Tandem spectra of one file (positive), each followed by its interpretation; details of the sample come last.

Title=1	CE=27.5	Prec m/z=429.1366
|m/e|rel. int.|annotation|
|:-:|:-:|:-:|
|73.0474|20||
|81.0342|7|C5H5O+|
|91.0580|36||
|98.9759|7||
|101.0090|8||
|119.0193|16||
|121.0651|28|C8H9O+|
|131.0193|15||
|131.0492|58|C9H7O+|
|137.9317|6||
|143.0191|16|C2H7O7+|
|145.0348|15||
|149.0597|53|C9H9O2+|
|161.0290|34||
|167.0555|18|C5H11O6+|
|182.1185|6||
|183.0502|9|C5H11O7+|
|203.0378|6||
|203.0534|15|C6H12NaO6+|
|207.0502|19|C7H11O7+|
|225.0623|25||
|231.0505|5|C9H11O7+|
|233.0681|5||
|249.0594|54|C7H14NaO8+|
|267.0702|42||
|279.0721|5|C10H15O9+|
|290.8506|5||
|309.0815|9|C11H17O10+|
|359.0280|16||
|369.1130|10||
|429.1364|999|C17H26NaO11+ (precursor)|
Annotation: Best ion formula, uncertain: C17H26NaO11+.

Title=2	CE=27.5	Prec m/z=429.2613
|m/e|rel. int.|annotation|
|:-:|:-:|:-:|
|70.0658|30||
|79.0548|25||
|81.0704|26||
|87.0798|22||
|93.0704|21||
|107.0858|23||
|113.0000|49||
|130.0972|30||
|153.0521|999|C6H10NaO3+|
|169.0260|22||
|299.1980|156|C18H28NaO2+|
Annotation: C24H38NaO5+; most likely C24H38O5 as [M+Na]+. No structure assigned.

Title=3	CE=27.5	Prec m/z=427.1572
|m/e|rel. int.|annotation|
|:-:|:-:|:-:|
|150.0774|999|C6H8N5+|
|295.1147|182||
Annotation: [M+H]+ of C16H22N6O8; best candidate, uncertain: CC(O)C(NC(=O)N(C)c1ncnc2c1ncn2C1OC(CO)C(O)C1O)C(=O)O.
Ranked candidates for C16H22N6O8 [M+H]+: CC(O)C(NC(=O)N(C)c1ncnc2c1ncn2C1OC(CO)C(O)C1O)C(=O)O (51%); something else (49%)

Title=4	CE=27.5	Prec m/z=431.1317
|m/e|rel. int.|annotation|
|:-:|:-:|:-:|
|50.0120|17||
|69.0341|21|C4H5O+|
|70.0659|19||
|85.0290|46|C4H5O2+|
|86.0969|41||
|127.0395|20||
|129.9903|14||
|219.0261|50|C9H8NaO5+|
|320.2965|18||
|361.0305|18||
|371.1101|511|C18H20NaO7+ (loss of C2H4O2)|
|372.1126|30||
|387.1621|36||
|431.1313|999|C20H24NaO9+ (precursor)|
Annotation: Best ion formula, uncertain: C20H24NaO9+.

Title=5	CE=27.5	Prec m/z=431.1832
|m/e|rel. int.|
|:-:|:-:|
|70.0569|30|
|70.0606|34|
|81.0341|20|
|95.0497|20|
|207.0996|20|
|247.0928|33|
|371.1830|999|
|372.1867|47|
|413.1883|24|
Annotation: Formula candidates: C25H28NaO5+ (score 0.54, explains 62%). If right, neutral C25H28O5, [M+Na]+. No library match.

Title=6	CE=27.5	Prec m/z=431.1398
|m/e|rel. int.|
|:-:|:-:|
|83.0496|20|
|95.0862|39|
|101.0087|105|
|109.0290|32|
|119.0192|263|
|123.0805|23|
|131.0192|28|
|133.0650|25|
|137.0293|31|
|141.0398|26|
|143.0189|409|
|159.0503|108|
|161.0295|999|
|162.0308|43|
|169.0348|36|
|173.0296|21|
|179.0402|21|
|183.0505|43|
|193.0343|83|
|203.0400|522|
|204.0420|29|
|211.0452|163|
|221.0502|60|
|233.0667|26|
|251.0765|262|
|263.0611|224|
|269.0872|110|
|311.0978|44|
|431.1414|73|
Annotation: Precursor loses C6H10O5 to 269.0872, C6H12O6 to 251.0765. No confident formula. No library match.

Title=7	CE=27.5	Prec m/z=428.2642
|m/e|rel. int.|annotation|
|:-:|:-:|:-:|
|57.0343|243|C3H5O+|
|69.0342|229|C4H5O+|
|81.0704|194|C6H9+|
|85.0288|198|C4H5O2+|
|86.0606|641|C4H8NO+|
|97.0288|266|C5H5O2+|
|105.0702|297|C8H9+|
|119.0859|342|C9H11+|
|133.1004|204|C10H13+|
|147.0806|210|C10H11O+|
|149.0959|278|C10H13O+|
|157.1013|241|C12H13+|
|161.0962|503|C11H13O+|
|163.1117|373|C11H15O+|
|164.0706|208|C9H10NO2+|
|171.1168|222|C13H15+|
|175.0754|388|C11H11O2+|
|175.1118|373|C12H15O+|
|181.0492|196|C9H9O4+|
|189.0909|330|C12H13O2+|
|189.1274|783|C13H17O+|
|192.0654|317|C10H10NO3+|
|195.1173|208|C15H15+|
|199.1117|427|C14H15O+|
|213.1273|637|C15H17O+|
|214.1348|773|C15H18O+•|
|217.1220|272|C14H17O2+|
|238.0713|214||
|241.1223|445||
|251.1435|208||
|269.1172|208||
|279.1385|530||
|297.1493|548|C19H21O3+|
|307.1321|700||
|325.1437|999||
|410.1954|435||
Annotation: Best ion formula, uncertain: C22H38NO7+.

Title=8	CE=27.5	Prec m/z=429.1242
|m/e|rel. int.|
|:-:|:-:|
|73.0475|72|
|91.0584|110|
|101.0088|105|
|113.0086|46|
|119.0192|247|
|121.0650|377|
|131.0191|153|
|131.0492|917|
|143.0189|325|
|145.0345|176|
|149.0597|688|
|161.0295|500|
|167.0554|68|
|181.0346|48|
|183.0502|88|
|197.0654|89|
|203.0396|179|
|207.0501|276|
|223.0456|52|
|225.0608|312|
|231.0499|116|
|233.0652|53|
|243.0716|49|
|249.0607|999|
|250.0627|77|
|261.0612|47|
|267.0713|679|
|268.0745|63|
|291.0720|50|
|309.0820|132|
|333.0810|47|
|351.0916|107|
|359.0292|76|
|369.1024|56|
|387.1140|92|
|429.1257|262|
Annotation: Precursor loses C6H10O5 to 267.0713, C6H12O6 to 249.0607. Fragments with one fitting formula: 121.0650 C8H9O+. No confident formula. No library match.

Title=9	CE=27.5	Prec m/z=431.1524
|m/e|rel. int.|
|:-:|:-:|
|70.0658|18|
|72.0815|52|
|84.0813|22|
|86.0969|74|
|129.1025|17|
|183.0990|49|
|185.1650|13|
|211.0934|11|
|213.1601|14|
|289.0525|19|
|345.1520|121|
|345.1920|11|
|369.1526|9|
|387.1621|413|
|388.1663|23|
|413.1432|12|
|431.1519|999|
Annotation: Precursor loses CO2 to 387.1621, C3H2O3 to 345.1520. Formula candidates: C25H24N2O3P+ (score 0.51, explains 62%). If right, neutral C25H23N2O3P, [M+H]+. If C25H24N2O3P+: fragments: 86.0969 C5H12N+, 84.0813 C5H10N+, 72.0815 C4H10N+, 70.0658 C4H8N+. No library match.

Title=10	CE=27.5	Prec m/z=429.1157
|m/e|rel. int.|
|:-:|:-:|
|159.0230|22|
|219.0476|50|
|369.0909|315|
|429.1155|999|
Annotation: Best ion formula, uncertain: C20H22NaO9+.

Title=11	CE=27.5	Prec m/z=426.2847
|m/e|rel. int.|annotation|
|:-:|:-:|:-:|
|67.0551|62|C5H7+|
|69.0708|60|C5H9+|
|69.8867|102||
|69.8905|141||
|70.0658|281||
|79.0549|63|C6H7+|
|81.0705|325|C6H9+|
|93.0702|71|C7H9+|
|95.0859|132|C7H11+|
|97.0652|66|C6H9O+|
|99.0445|64|C5H7O2+|
|105.0698|92|C8H9+|
|107.0860|142|C8H11+|
|109.0647|122|C7H9O+|
|109.1014|137|C8H13+|
|119.0857|149|C9H11+|
|121.1013|82|C9H13+|
|127.0756|98|C7H11O2+|
|131.0858|75|C10H11+|
|133.1013|141|C10H13+|
|135.0804|73|C9H11O+|
|135.1167|77|C10H15+|
|145.1010|74|C11H13+|
|151.1120|71|C10H15O+|
|173.1325|164|C13H17+|
|179.1070|91|C11H15O2+|
|191.1428|495|C13H19O+|
|209.1537|204|C13H21O2+|
|215.1437|75|C15H19O+|
|233.1531|122|C15H21O2+|
|299.1997|141||
|313.1812|64|C20H25O3+|
|317.2108|398|C20H29O3+|
|331.1895|80||
|335.2210|999||
|426.2837|147|C23H40NO6+ (precursor)|
Annotation: Best ion formula, uncertain: C23H40NO6+.

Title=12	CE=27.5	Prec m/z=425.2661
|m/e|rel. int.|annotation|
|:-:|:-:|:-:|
|57.0343|114|C3H5O+|
|57.0706|290|C4H9+|
|59.0625|74||
|71.0862|154|C5H11+|
|81.0704|120|C6H9+|
|85.1020|77|C6H13+|
|89.0603|99|C4H9O2+|
|95.0864|123|C7H11+|
|113.0002|986|CH6O4P+|
|133.0866|86|C6H13O3+|
|169.0262|999|C4H10O5P+|
|189.1639|86|C14H21+|
|208.0724|83||
|240.1514|86||
|257.0278|81||
|313.2730|420||
|331.8932|84||
|410.0291|86||
Annotation: Tentatively CCCCCCCCCCCCCCCC(=O)OCC(O)COP(=O)(O)OC or a related isomer (C20H41O7P, [M+H]+). Likely class: Glycerophospholipids.
Ranked candidates for C20H41O7P [M+H]+: CCCCCCCCCCCCCCCC(=O)OCC(O)COP(=O)(O)OC (66%); CCCCCCCCCCCCCCCC(=O)OC(CO)COP(=O)(O)OC (in silico) (3%); something else (31%)

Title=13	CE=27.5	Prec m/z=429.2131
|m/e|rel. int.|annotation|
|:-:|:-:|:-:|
|69.0706|210|C5H9+|
|86.0970|338|C5H12N+|
|97.0651|27||
|117.0575|24||
|128.1071|187|C7H14NO+|
|130.0652|266|C9H8N+|
|142.0652|28||
|155.0605|24||
|156.1024|27||
|157.0760|999|C10H9N2+|
|158.0602|20||
|158.0793|27||
|159.0919|33||
|185.0708|639|C11H9N2O+|
|198.1278|37||
|211.1236|28||
|225.1022|82|C14H13N2O+|
|239.1178|209|C15H15N2O+|
|253.1332|24||
|274.1182|173|C14H16N3O3+|
|281.1281|295|C17H17N2O2+|
|298.1548|181|C17H20N3O2+|
|340.1654|367|C19H22N3O3+ (loss of C3H7NO2)|
|341.1666|20||
Annotation: Best ion formula, uncertain: C22H29N4O5+.

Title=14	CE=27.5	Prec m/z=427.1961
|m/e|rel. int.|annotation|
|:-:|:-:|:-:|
|55.0186|32||
|55.0551|150|C4H7+|
|61.0425|29||
|83.0498|999|C5H7O+|
|85.0290|49|C4H5O2+|
|100.1127|28||
|114.0919|37||
|119.0856|76|C9H11+|
|135.0809|58|C9H11O+|
|142.0864|41||
|142.1231|53||
|147.0802|107|C10H11O+|
|161.0598|27||
|170.1177|33||
|189.0549|48|C11H9O3+|
|191.0699|45|C11H11O3+|
|199.0416|28||
|210.1500|32||
|211.0720|55||
|247.0963|51|C14H15O4+|
|265.1063|106||
|265.1425|31||
|383.1693|32||
Annotation: Best ion formula, uncertain: C21H31O9+.
Ranked candidates for C21H30O9 [M+H]+: CC=C(C)C(=O)OC1C(O)C(O)C(OC(=O)C(C)=CC)C(OC(=O)C(C)=CC)C1O (14%); something else (86%)

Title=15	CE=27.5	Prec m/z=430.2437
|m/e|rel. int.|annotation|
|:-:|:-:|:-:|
|57.0345|157|C3H5O+|
|79.0549|95|C6H7+|
|81.0705|111|C6H9+|
|95.0496|91|C6H7O+|
|97.0651|142|C6H9O+|
|105.0701|213|C8H9+|
|107.0858|133|C8H11+|
|109.0649|195|C7H9O+|
|119.0857|154|C9H11+|
|121.0649|92|C8H9O+|
|121.1015|139|C9H13+|
|133.1012|199|C10H13+|
|143.0857|91|C11H11+|
|145.1013|124|C11H13+|
|147.1168|144|C11H15+|
|151.1116|96|C10H15O+|
|159.1165|162|C12H15+|
|161.0961|396|C11H13O+|
|171.1167|121|C13H15+|
|173.0966|111|C12H13O+|
|175.1112|137|C12H15O+|
|179.1065|125|C11H15O2+|
|185.1323|107|C14H17+|
|187.1120|129|C13H15O+|
|191.1427|115|C13H19O+|
|205.1223|105|C13H17O2+|
|235.1324|94|C14H19O3+|
|263.1642|252|C16H23O3+|
|289.1794|247|C18H25O3+|
|317.1750|406|C19H25O4+|
|335.1845|257||
|345.1675|111||
|363.1796|999|C20H27O6+ (loss of CH9NO2)|
|377.1950|123||
|381.1909|309|C20H29O7+ (loss of CH7NO)|
|395.2073|111|C21H31O7+ (loss of H2O + NH3)|
Annotation: Best ion formula, uncertain: C21H36NO8+.

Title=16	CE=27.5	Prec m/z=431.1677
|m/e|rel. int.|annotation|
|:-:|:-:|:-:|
|63.9608|5||
|70.0659|7||
|114.9201|5||
|201.0898|5||
|269.1148|159|C15H18NaO3+|
|274.9141|5||
|303.0964|5||
|431.1676|999|C21H28NaO8+ (precursor)|
Annotation: Best ion formula, uncertain: C21H28NaO8+.

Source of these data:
Study organism: Leonurus japonicus
Acquired on: Q Exactive
Study: Reference metabolome of Leonurus japonicus, several tissues, redundant spectra removed
